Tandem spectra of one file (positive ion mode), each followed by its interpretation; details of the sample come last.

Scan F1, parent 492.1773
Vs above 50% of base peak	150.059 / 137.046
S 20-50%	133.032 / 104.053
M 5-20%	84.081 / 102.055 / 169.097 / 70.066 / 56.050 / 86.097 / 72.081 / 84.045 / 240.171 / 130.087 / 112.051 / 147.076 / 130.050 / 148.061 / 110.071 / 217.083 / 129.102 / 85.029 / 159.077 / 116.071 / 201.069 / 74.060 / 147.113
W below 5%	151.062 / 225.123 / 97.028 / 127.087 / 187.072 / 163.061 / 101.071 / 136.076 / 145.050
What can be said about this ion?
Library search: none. Formula: undetermined. Fragments with one fitting formula: 159.077 C6H11N2O3+, 147.113 C6H15N2O2+, 147.076 C5H11N2O3+, 130.087 C6H12NO2+, 130.050 C5H8NO3+, 116.071 C5H10NO2+, 102.055 C4H8NO2+, 86.097 C5H12N+, 85.029 C4H5O2+, 84.081 C5H10N+, 84.045 C4H6NO+, 74.060 C3H8NO+, 72.081 C4H10N+, 70.066 C4H8N+, 56.050 C3H6N+. It comes off at 0.3 min.

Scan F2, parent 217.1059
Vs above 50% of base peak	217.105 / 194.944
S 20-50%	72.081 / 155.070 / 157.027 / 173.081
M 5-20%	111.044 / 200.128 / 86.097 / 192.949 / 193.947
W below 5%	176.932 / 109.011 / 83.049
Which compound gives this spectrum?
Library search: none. Formula: undetermined. Fragments with one fitting formula: 86.097 C5H12N+, 72.081 C4H10N+. It comes off at 0.1 min.

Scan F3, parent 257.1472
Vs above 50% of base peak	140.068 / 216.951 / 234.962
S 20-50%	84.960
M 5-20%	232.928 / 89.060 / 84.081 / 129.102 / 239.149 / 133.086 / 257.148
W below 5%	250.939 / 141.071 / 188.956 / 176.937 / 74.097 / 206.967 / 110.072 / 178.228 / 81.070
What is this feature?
The ion is C10H22N2NaO4+. This scan alone may not settle the call. Much of the strong signal is not assigned to this ion. It comes off at 0.2 min.

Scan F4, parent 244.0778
Vs above 50% of base peak	112.051 / 84.081 [C5H10N+] / 70.066 [C4H8N+]
S 20-50%	244.079 [C8H15NNaO6+ precursor] / 116.071 [C5H10NO2+]
M 5-20%	129.102 / 227.103 / 147.113 / 101.108 / 84.045 [C4H6NO+] / 130.086 [C6H12NO2+] / 226.119 / 147.077 / 72.081 [C4H10N+] / 110.071 / 226.069 [C8H13NNaO5+] / 180.102 / 203.053 [C6H12NaO6+]
W below 5%	86.097 [C5H12N+] / 113.054 / 85.084 / 226.155 / 130.050 / 209.092 / 227.139 / 100.076 / 127.087 / 209.128 / 181.096 / 83.061 / 156.077
Annotation?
C8H15NNaO6+; most likely C8H15NO6 as [M+Na]+. No structure assigned. Likely class: Organooxygen compounds. It comes off at 0.3 min.
Candidates for C8H15NO6 [M+Na]+, with the chance of each: N-acetylglucosamine, CC(=O)NC1C(O)OC(CO)C(O)C1O 0.25; CN(C=O)C1C(O)OC(CO)C(O)C1O 0.14; N-Acetyl-D-Mannosamine, CC(=O)NC(C=O)C(O)C(O)C(O)CO 0.09; something else 0.52

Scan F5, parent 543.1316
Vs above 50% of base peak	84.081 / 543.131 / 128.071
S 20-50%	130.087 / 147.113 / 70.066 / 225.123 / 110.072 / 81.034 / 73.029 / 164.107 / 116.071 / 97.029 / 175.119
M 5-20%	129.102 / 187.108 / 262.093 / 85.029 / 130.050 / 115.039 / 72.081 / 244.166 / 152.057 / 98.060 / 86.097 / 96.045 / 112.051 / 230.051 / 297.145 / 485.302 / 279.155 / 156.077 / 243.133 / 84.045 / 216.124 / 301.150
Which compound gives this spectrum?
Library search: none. Formula: undetermined. Fragments with one fitting formula: 164.107 C10H14NO+, 147.113 C6H15N2O2+, 130.087 C6H12NO2+, 130.050 C5H8NO3+, 128.071 C6H10NO2+, 116.071 C5H10NO2+, 115.039 C5H7O3+, 97.029 C5H5O2+, 96.045 C5H6NO+, 86.097 C5H12N+, 85.029 C4H5O2+, 84.081 C5H10N+, 84.045 C4H6NO+, 81.034 C5H5O+, 73.029 C3H5O2+, 72.081 C4H10N+, 70.066 C4H8N+. It comes off at 0.3 min.

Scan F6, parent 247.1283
Vs above 50% of base peak	86.097 [C5H12N+] / 72.081 [C4H10N+]
S 20-50%	183.113 [C9H15N2O2+]
M 5-20%	148.061 [C5H10NO4+] / 133.061 [C4H9N2O3+] / 229.118 [C10H17N2O4+] / 228.135 / 84.045 [C4H6NO+] / 118.086 [C5H12NO2+] / 84.081 [C5H10N+] / 247.128 [C10H19N2O5+ precursor] / 129.102 [C6H13N2O+] / 147.077 [C5H11N2O3+] / 87.100 / 130.050 [C5H8NO3+] / 83.061 [C4H7N2+]
W below 5%	73.084 / 102.055 / 143.118 / 69.070 / 55.055 / 184.116 / 182.129 / 87.056 / 211.108
Identity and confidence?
C10H19N2O5+; most likely C10H18N2O5 as [M+H]+. No structure assigned. Likely class: Carboxylic acids and derivatives. It comes off at 0.4 min.
Candidates for C10H18N2O5 [M+H]+, with the chance of each: Ile-Asp, CCC(C)C(N)C(=O)NC(CC(=O)O)C(=O)O 0.13; Leu-Asp, CC(C)CC(N)C(=O)NC(CC(=O)O)C(=O)O 0.11; Asp-Ile, CCC(C)C(NC(=O)C(N)CC(=O)O)C(=O)O 0.07; something else 0.69

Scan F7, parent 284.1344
Vs above 50% of base peak	136.076 [C8H10NO+] / 84.081 [C5H10N+] / 152.057 [C5H6N5O+] / 130.086 [C6H12NO2+]
S 20-50%	110.071 [C5H8N3+] / 148.061 [C5H10NO4+] / 70.066 [C4H8N+] / 247.083 / 137.046 [C5H5N4O+]
M 5-20%	130.050 [C5H8NO3+] / 248.075 / 265.093 / 84.045 [C4H6NO+] / 154.050 [C7H8NO3+] / 187.108 [C8H15N2O3+] / 266.087 / 156.077 [C6H10N3O2+] / 81.034 [C5H5O+] / 102.055 [C4H8NO2+] / 137.080 / 147.113 [C6H15N2O2+] / 72.081 [C4H10N+] / 123.056 [C6H7N2O+] / 133.032 / 140.034 [C6H6NO3+] / 219.088 [C10H11N4O2+] / 87.044 [C4H7O2+] / 135.028 / 88.040 [C3H6NO2+] / 201.077 [C10H9N4O+] / 104.053 / 202.070 / 116.071 [C5H10NO2+] / 86.097 [C5H12N+] / 56.050 [C3H6N+] / 134.036 [C6H4N3O+]
What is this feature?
C11H18N5O4+; most likely C11H17N5O4 as [M+H]+. No structure assigned. This scan alone may not settle the call. It comes off at 0.3 min.
Candidates for C11H17N5O4 [M+H]+, with the chance of each: Histidylglutamine, NC(=O)CCC(NC(=O)C(N)Cc1c[nH]cn1)C(=O)O 0.08; glutaminylhistidine, NC(=O)CCC(N)C(=O)NC(Cc1cnc[nH]1)C(=O)O 0.04; something else 0.88

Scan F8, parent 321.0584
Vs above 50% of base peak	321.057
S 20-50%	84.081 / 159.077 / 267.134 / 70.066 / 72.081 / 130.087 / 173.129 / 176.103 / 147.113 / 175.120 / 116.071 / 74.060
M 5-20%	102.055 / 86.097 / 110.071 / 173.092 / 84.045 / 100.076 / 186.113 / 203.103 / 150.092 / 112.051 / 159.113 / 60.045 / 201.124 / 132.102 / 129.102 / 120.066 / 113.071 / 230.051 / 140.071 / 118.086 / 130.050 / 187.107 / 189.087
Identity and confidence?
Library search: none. Formula: undetermined. Fragments with one fitting formula: 130.087 C6H12NO2+, 130.050 C5H8NO3+, 118.086 C5H12NO2+, 116.071 C5H10NO2+, 113.071 C5H9N2O+, 102.055 C4H8NO2+, 100.076 C5H10NO+, 86.097 C5H12N+, 84.081 C5H10N+, 84.045 C4H6NO+, 74.060 C3H8NO+, 72.081 C4H10N+, 70.066 C4H8N+, 60.045 C2H6NO+. It comes off at 0.3 min.

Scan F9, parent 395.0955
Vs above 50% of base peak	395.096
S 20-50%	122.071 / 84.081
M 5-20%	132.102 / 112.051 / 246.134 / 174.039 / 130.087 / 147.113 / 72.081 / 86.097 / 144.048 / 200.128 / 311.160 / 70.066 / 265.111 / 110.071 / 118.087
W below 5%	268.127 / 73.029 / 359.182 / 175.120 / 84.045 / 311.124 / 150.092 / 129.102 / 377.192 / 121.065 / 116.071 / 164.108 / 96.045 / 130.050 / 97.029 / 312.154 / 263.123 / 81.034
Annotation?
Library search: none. Formula: undetermined. Fragments with one fitting formula: 164.108 C10H14NO+, 150.092 C9H12NO+, 147.113 C6H15N2O2+, 132.102 C6H14NO2+, 130.050 C5H8NO3+, 118.087 C5H12NO2+, 116.071 C5H10NO2+, 97.029 C5H5O2+, 86.097 C5H12N+, 84.081 C5H10N+, 84.045 C4H6NO+, 73.029 C3H5O2+, 72.081 C4H10N+, 70.066 C4H8N+. It comes off at 0.3 min.

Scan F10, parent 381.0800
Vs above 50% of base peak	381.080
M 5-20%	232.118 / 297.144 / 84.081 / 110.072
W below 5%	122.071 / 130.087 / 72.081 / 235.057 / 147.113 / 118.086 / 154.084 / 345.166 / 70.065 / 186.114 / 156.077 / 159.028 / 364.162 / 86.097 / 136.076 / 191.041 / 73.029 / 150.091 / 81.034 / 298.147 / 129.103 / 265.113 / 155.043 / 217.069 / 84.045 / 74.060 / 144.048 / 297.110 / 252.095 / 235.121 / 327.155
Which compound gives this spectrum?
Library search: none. Formula: undetermined. Fragments with one fitting formula: 147.113 C6H15N2O2+, 136.076 C8H10NO+, 129.103 C6H13N2O+, 118.086 C5H12NO2+, 86.097 C5H12N+, 84.081 C5H10N+, 84.045 C4H6NO+, 74.060 C3H8NO+, 73.029 C3H5O2+, 72.081 C4H10N+, 70.065 C4H8N+. It comes off at 0.3 min.

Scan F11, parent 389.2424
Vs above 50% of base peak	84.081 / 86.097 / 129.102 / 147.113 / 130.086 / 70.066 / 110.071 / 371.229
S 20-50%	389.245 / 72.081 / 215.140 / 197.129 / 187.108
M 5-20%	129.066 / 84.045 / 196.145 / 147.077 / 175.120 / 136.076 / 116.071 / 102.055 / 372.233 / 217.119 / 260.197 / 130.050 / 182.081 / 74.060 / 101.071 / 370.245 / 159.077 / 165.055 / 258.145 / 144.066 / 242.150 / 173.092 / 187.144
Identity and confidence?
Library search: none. Ranked ion formulas (unconfirmed): C22H33N2O4+, score 0.77. Top candidate: [M+H]+ of C22H32N2O4. Under C22H33N2O4+: main product ions: 217.119 C9H17N2O4+, 215.140 C10H19N2O3+, 197.129 C10H17N2O2+, 187.144 C9H19N2O2+, 187.108 C8H15N2O3+, 182.081 C9H12NO3+, 173.092 C7H13N2O3+, 165.055 C9H9O3+, 159.077 C6H11N2O3+, 147.113 C6H15N2O2+, 147.077 C5H11N2O3+, 144.066 C6H10NO3+, 136.076 C8H10NO+, 130.086 C6H12NO2+, 130.050 C5H8NO3+, 129.102 C6H13N2O+, 129.066 C5H9N2O2+, 116.071 C5H10NO2+, 102.055 C4H8NO2+, 101.071 C4H9N2O+, 86.097 C5H12N+, 84.081 C5H10N+, 84.045 C4H6NO+, 74.060 C3H8NO+, 72.081 C4H10N+, 70.066 C4H8N+. It comes off at 0.4 min.

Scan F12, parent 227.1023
Vs above 50% of base peak	112.051 / 116.071 [C5H10NO2+]
S 20-50%	84.045 [C4H6NO+] / 70.066 [C4H8N+] / 227.103 [C10H15N2O4+ precursor]
M 5-20%	83.061 [C4H7N2+] / 110.071 / 209.129 / 84.081 [C5H10N+] / 96.045 [C5H6NO+] / 156.077 / 140.034 [C6H6NO3+] / 181.097 [C9H13N2O2+] / 86.097 [C5H12N+] / 209.092 [C10H13N2O3+] / 72.081 [C4H10N+]
W below 5%	85.029 [C4H5O2+] / 182.130 / 87.044 / 129.102 / 117.074 / 149.107 / 136.076 / 85.065 / 129.066 / 210.132 / 179.118 / 125.071 / 191.118
Identity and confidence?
C10H15N2O4+; most likely C10H14N2O4 as [M+H]+. No structure assigned. Likely class: Carboxylic acids and derivatives. It comes off at 0.4 min.
Candidates for C10H14N2O4 [M+H]+, with the chance of each: PyroGlu-Pro, O=C1CCC(C(=O)N2CCCC2C(=O)O)N1 0.29; something else 0.71

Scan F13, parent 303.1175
Vs above 50% of base peak	257.113 [C11H17N2O5+] / 72.081 [C4H10N+] / 86.097 [C5H12N+]
S 20-50%	303.118 [C12H19N2O7+ precursor] / 84.081 [C5H10N+] / 194.081 [C10H12NO3+] / 70.066 [C4H8N+] / 143.118 [C7H15N2O+] / 129.102 [C6H13N2O+] / 186.124
M 5-20%	171.149 [C9H19N2O+] / 176.071 [C10H10NO2+] / 133.061 [C4H9N2O3+] / 258.117 / 116.071 [C5H10NO2+] / 221.092 [C11H13N2O3+] / 239.103 [C11H15N2O4+] / 147.077 [C5H11N2O3+] / 187.108 [C8H15N2O3+] / 130.050 [C5H8NO3+] / 148.061 [C5H10NO4+] / 171.113 [C8H15N2O2+] / 84.045 [C4H6NO+] / 183.113 [C9H15N2O2+] / 190.082 / 147.113 [C6H15N2O2+] / 169.097 [C8H13N2O2+] / 156.077 / 87.056 [C3H7N2O+] / 177.102 [C10H13N2O+] / 199.144 / 187.072 [C7H11N2O4+] / 75.056 [C2H7N2O+] / 152.071 [C8H10NO2+] / 185.092 [C8H13N2O3+] / 157.097 [C7H13N2O2+]
Which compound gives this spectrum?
C12H19N2O7+; most likely C12H18N2O7 as [M+H]+. No structure assigned. It comes off at 0.4 min.

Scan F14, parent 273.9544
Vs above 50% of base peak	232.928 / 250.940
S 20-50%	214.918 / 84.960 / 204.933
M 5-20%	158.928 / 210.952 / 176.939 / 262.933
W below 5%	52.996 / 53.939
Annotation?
Likely inorganic or metal-containing ion. It comes off at 0.2 min.

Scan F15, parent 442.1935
Vs above 50% of base peak	262.129 [C11H20NO6+] / 110.071
S 20-50%	244.118 [C11H18NO5+] / 84.081 [C5H10N+] / 216.123 [C10H18NO4+] / 196.097 [C10H14NO3+] / 70.066 [C4H8N+] / 72.081 [C4H10N+] / 182.081 [C9H12NO3+] / 86.097 [C5H12N+] / 118.086 [C5H12NO2+] / 136.076 [C8H10NO+] / 424.181 [C17H30NO11+] / 130.087 [C6H12NO2+] / 156.077
M 5-20%	165.055 [C9H9O3+] / 97.029 [C5H5O2+] / 85.029 [C4H5O2+] / 130.050 [C5H8NO3+] / 244.082 / 132.102 [C6H14NO2+] / 137.046 / 263.132 / 226.071 [C10H12NO5+] / 129.102 / 127.039 [C6H7O3+] / 116.071 [C5H10NO2+] / 150.091 [C9H12NO+] / 84.045 [C4H6NO+] / 187.108 / 81.034 [C5H5O+] / 234.135 [C10H20NO5+] / 230.115 / 198.112 [C10H16NO3+] / 245.122 / 91.039 [C3H7O3+]
What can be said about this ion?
C17H32NO12+; most likely C17H31NO12 as [M+H]+. No structure assigned. This scan alone may not settle the call. It comes off at 0.4 min.

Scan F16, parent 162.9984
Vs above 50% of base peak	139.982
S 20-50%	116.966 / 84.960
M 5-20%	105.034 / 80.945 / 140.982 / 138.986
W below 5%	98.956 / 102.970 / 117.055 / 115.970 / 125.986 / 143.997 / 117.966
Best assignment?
Likely inorganic or metal-containing ion. It comes off at 0.1 min.

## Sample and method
Organism: Mus musculus
Mass spectrometer: QExactive
Preparation in this study: Fecal pellets dried, homogenized, extracted with 50% methanol, resuspended in 50:50 methanol/water. UHPLC Kinetex C18 with water/acetonitrile 0.1% formic acid gradient, Q Exactive, positive mode, data-dependent MS2.
Study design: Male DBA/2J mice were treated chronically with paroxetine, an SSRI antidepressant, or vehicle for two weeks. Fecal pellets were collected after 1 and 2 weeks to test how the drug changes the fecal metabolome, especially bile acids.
Sample metadata: strain: DBA/2J; time: 2 weeks; material: feces
Title: Mouse Paroxetine administration
